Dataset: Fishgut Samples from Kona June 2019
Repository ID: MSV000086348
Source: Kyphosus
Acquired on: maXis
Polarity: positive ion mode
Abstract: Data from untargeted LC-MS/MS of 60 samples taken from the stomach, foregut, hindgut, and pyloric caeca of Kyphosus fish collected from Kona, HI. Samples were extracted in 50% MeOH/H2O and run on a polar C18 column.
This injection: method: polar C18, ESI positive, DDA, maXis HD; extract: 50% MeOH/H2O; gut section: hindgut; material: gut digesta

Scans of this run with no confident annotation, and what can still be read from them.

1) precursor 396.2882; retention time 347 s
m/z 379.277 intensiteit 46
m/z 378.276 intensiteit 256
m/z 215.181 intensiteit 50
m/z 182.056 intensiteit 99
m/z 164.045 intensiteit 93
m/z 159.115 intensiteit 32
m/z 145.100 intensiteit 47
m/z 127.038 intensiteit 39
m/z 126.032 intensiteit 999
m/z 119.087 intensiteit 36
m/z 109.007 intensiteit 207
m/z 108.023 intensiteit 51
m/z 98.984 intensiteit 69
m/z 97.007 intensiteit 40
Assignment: Formula candidates: C19H43NO5P+ 0.87. The first would be C19H42NO5P as [M+H]+. Assuming C19H43NO5P+: assigned ions: 378.276 C19H41NO4P+, 126.032 C2H9NO3P+, 98.984 H4O4P+.

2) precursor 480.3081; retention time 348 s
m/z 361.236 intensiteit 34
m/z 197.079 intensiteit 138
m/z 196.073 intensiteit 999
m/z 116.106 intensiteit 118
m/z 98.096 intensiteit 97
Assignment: Likely the lipid LPC 15:1 (C23H46NO7P, [M+H]+). Estimated probability 0.85.
Peaks: 98.096: C6H12N+; 116.106: C6H14NO+; 196.073: C6H15NO4P+

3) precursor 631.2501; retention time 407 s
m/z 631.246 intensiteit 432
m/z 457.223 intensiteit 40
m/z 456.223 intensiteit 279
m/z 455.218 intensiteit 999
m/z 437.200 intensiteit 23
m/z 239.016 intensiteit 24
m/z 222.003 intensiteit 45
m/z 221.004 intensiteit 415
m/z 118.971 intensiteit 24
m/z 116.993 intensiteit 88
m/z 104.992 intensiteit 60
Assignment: Precursor loses C6H8O6 to 455.218. Formula candidates: C31H39N2O12+ 0.09.

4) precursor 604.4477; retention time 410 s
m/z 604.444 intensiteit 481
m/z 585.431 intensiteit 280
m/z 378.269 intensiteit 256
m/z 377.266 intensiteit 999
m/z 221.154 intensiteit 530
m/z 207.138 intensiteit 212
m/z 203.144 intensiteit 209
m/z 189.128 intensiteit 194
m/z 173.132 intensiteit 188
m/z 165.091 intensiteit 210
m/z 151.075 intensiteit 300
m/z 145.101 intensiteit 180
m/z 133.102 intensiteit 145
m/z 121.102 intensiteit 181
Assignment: Ion formula probably C40H59O4+. The selected precursor is its M+1 isotope peak. Estimated probability 0.70.

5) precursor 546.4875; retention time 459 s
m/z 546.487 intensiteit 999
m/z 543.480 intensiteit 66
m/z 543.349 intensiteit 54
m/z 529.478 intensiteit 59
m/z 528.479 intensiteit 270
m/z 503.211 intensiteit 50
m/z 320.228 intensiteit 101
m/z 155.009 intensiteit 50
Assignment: Ion formula probably C35H64NO3+.

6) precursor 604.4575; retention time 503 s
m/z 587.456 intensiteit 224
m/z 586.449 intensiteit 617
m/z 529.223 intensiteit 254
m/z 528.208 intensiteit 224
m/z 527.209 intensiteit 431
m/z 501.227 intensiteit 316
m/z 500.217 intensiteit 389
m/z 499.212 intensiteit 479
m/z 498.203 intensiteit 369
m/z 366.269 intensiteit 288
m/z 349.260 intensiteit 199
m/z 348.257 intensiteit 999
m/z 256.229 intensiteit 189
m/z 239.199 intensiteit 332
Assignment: Precursor loses H2O to 586.449.

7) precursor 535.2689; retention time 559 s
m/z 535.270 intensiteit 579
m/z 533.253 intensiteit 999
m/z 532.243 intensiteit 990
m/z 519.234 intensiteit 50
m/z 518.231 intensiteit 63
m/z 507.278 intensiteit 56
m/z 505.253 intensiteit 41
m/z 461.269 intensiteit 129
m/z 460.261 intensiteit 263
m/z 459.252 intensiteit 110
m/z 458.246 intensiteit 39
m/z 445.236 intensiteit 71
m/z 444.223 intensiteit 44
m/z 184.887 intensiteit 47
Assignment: Precursor loses C2H2O3 to 461.269. Formula candidates: C24H43N2O9S+ 0.09.

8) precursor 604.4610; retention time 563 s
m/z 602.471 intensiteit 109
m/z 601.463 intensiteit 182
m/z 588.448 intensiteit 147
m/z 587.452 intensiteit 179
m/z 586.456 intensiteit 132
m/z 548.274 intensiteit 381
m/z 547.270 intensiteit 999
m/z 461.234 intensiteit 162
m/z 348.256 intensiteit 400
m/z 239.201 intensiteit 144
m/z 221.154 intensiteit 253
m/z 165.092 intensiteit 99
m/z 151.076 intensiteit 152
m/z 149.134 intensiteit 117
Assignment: Ion formula probably C33H66NO6S+. Some main peaks are unassigned, so the spectrum may be mixed.

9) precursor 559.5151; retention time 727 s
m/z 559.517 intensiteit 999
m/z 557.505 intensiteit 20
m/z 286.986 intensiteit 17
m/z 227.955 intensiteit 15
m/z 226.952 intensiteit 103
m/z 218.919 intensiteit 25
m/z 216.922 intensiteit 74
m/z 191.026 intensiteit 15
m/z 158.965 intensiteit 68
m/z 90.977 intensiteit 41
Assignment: Likely inorganic or metal-containing ion. Estimated probability 0.80.

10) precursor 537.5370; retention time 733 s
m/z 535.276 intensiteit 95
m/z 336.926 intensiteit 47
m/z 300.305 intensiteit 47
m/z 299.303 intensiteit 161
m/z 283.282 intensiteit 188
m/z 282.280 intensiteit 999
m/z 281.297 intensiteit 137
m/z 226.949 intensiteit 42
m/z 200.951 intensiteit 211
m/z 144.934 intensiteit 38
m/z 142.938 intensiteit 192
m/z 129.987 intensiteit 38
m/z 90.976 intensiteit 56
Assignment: Formula candidates: C34H69N2O2+ 0.08.
